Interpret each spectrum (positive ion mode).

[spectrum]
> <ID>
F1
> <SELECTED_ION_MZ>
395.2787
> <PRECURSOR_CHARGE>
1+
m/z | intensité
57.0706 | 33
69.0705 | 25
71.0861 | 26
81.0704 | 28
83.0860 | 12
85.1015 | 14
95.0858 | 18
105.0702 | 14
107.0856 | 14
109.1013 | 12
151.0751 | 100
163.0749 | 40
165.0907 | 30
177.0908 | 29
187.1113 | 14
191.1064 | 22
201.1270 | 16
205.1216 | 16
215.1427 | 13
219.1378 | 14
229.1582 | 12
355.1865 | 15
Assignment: Low-mass fragments fit 109.1013 C8H13+, 107.0856 C8H11+, 105.0702 C8H9+, 95.0858 C7H11+, 85.1015 C6H13+. RT = 54.1 min

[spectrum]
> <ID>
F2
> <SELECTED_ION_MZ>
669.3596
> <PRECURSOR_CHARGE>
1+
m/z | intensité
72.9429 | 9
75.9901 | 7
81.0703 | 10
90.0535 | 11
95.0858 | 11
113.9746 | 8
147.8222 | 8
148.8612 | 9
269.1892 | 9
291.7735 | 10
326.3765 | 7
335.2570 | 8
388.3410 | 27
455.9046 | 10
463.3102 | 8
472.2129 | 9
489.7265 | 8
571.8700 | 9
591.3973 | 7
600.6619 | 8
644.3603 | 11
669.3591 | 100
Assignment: Low-mass fragments fit 95.0858 C7H11+, 81.0703 C6H9+. RT = 54.5 min

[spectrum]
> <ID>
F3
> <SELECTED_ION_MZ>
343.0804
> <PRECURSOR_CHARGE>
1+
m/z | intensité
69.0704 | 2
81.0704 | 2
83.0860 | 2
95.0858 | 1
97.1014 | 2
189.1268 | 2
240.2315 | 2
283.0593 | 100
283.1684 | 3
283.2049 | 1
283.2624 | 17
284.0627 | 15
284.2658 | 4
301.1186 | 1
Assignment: No confident match or formula. RT = 54.1 min

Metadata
Sample origin: Aspergillus wentii
MS platform: Q Exactive
Title: FAC-MS A terreus
Accession: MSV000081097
